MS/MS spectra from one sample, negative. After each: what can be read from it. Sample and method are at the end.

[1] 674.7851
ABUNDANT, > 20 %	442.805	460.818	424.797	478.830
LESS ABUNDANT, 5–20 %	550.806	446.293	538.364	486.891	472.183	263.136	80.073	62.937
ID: Reads as inorganic or metal-containing ion.

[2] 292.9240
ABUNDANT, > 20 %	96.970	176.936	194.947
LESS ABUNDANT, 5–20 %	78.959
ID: Reads as inorganic or metal-containing ion.

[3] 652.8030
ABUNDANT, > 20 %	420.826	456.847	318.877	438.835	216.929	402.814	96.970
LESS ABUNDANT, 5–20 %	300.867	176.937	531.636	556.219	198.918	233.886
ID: Reads as inorganic or metal-containing ion.

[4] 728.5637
ABUNDANT, > 20 %	281.248 [C18H33O2-]
LESS ABUNDANT, 5–20 %	728.567 [C41H79NO7P- (precursor)]
LOW ABUNDANCE, ≤ 5 %	464.314	682.395	587.951	377.310	299.164	236.944	417.734
ID: A weak lead: PE O-36:2, C41H80NO7P, [M-H]-.

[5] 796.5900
ABUNDANT, > 20 %	305.249 [C20H33O2-]	311.296 [C20H39O2-]
LESS ABUNDANT, 5–20 %	796.588 [C45H83NO8P- (precursor)]
LOW ABUNDANCE, ≤ 5 %	503.246	105.144
ID: Likely the lipid PE 40:3 (C45H84NO8P, [M-H]-).

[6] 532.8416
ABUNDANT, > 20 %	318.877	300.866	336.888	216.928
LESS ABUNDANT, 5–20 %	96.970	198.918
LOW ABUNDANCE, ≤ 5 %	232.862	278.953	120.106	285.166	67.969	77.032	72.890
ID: Reads as inorganic or metal-containing ion.

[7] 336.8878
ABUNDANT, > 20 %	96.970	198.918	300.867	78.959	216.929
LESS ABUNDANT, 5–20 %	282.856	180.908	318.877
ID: Reads as inorganic or metal-containing ion.

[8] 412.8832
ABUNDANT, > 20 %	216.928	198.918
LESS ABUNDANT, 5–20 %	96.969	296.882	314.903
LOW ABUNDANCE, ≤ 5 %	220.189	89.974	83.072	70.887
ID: Reads as inorganic or metal-containing ion.

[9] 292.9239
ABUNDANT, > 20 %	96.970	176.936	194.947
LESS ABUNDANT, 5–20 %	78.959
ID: Reads as inorganic or metal-containing ion.

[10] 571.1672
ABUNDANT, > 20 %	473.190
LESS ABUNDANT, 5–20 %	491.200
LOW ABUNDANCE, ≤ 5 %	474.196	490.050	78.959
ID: Candidate ion formulas, none certain: C18H36O18P- 0.78. Under C18H36O18P-: fragments: 491.200 C18H35O15-, 473.190 C18H33O14-. Mass differences fit H3PO4 to 473.190.

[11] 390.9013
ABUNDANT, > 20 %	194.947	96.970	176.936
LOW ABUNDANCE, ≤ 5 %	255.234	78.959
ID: Reads as inorganic or metal-containing ion.

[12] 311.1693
ABUNDANT, > 20 %	311.169 [C17H27O3S- (precursor)]
LOW ABUNDANCE, ≤ 5 %	183.012 [C8H7O3S-]	216.008	267.092	90.078	240.798	199.232
ID: [M-H]- of C17H28O3S; a weak lead is C11-LAS, CCCCCCC(CCCC)c1ccc(S(=O)(=O)O)cc1 or something close to it.
Structure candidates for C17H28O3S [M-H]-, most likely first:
C11-LAS, CCCCCCC(CCCC)c1ccc(S(=O)(=O)O)cc1, p=0.22
4-undecan-3-ylbenzenesulfonic acid, CCCCCCCCC(CC)c1ccc(S(=O)(=O)O)cc1, p=0.13
4-undecylbenzenesulfonic acid, CCCCCCCCCCCc1ccc(S(=O)(=O)O)cc1, p=0.07
none of these, p=0.58

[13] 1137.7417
ABUNDANT, > 20 %	152.996 [C3H6O5P-]	227.202 [C14H27O2-]	1137.741 [C59H111O16P2- (precursor)]	281.249 [C18H33O2-]	435.253	78.959 [O3P-]
LESS ABUNDANT, 5–20 %	645.452 [C35H66O8P-]	363.192	381.203	171.006 [C3H8O6P-]
LOW ABUNDANCE, ≤ 5 %	1087.946	125.905	417.240	675.269
ID: Ion C59H111O16P2-, likely [M-H]- of C59H112O16P2; structure open. Likely class: Glycerophospholipids.

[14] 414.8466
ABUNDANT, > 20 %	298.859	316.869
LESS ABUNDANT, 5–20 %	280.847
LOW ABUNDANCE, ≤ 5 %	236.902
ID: Reads as inorganic or metal-containing ion.

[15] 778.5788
ABUNDANT, > 20 %	303.233 [C20H31O2-]
LESS ABUNDANT, 5–20 %	492.344 [C25H51NO6P-]	758.784	424.324 [C28H42NO2-]	115.999 [C3H2NO4-]	569.000
ID: Likely the lipid PE O-40:5 (C45H82NO7P, [M-H]-).

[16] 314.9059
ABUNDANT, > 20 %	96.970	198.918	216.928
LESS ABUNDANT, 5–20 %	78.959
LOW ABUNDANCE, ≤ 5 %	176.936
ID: Reads as inorganic or metal-containing ion.

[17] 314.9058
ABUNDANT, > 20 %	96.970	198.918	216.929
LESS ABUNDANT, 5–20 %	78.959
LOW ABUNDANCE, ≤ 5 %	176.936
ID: Reads as inorganic or metal-containing ion.

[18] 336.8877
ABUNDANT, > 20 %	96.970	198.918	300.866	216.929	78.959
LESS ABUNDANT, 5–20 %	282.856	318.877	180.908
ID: Reads as inorganic or metal-containing ion.

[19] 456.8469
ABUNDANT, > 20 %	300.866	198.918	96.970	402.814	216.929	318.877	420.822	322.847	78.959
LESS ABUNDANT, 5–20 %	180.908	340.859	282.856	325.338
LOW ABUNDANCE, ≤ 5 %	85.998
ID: Reads as inorganic or metal-containing ion.

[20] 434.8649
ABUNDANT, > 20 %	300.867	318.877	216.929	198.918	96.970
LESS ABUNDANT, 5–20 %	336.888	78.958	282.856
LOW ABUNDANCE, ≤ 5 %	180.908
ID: Reads as inorganic or metal-containing ion.

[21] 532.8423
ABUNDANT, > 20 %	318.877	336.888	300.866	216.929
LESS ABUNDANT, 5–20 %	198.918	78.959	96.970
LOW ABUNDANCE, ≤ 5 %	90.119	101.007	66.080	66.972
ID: Reads as inorganic or metal-containing ion.

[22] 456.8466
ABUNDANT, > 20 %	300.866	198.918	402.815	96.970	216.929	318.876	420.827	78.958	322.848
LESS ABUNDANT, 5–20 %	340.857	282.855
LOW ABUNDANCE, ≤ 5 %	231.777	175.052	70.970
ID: Reads as inorganic or metal-containing ion.

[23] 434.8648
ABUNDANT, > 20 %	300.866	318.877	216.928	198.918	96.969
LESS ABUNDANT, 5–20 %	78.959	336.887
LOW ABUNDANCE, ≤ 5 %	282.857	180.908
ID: Reads as inorganic or metal-containing ion.

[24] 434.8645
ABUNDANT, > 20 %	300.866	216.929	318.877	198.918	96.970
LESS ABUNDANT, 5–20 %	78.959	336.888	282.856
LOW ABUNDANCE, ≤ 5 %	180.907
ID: Reads as inorganic or metal-containing ion.

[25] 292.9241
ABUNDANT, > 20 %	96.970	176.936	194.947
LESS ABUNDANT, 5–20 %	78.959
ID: Reads as inorganic or metal-containing ion.

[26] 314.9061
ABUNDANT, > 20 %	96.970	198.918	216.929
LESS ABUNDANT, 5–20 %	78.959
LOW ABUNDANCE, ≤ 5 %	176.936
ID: Reads as inorganic or metal-containing ion.

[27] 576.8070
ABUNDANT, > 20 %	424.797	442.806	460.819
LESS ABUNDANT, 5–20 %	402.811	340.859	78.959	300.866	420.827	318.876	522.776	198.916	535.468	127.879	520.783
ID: Reads as inorganic or metal-containing ion.

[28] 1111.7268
ABUNDANT, > 20 %	152.996 [C3H6O5P-]	1111.733 [C57H109O16P2- (precursor)]	78.959 [O3P-]	255.234 [C16H31O2-]	96.969 [H2O4P-]	532.806
LESS ABUNDANT, 5–20 %	193.211	223.038 [C7H12O6P-]	281.765	101.118	104.952	84.020
ID: Best ion formula, uncertain: C57H109O16P2-. Likely class: Glycerophospholipids. This scan alone may not settle the call.

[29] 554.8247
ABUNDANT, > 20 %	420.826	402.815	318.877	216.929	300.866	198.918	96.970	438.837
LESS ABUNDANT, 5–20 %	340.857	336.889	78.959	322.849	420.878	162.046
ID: Reads as inorganic or metal-containing ion.

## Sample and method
Source: Homo sapiens
Mass spectrometer: Thermo Q Exactive Orbitrap
Study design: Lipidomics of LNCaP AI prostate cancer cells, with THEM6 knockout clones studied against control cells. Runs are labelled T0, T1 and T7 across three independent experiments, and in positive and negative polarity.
Run details: method: negative polarity, reversed-phase C18; material: LNCaP AI cells; strain: LNCaP AI; extract: butanol-methanol (1:1); chromatography: Reversed phase; Acquity CSH C18 (100 x 2.1mm, 1.7um)
Data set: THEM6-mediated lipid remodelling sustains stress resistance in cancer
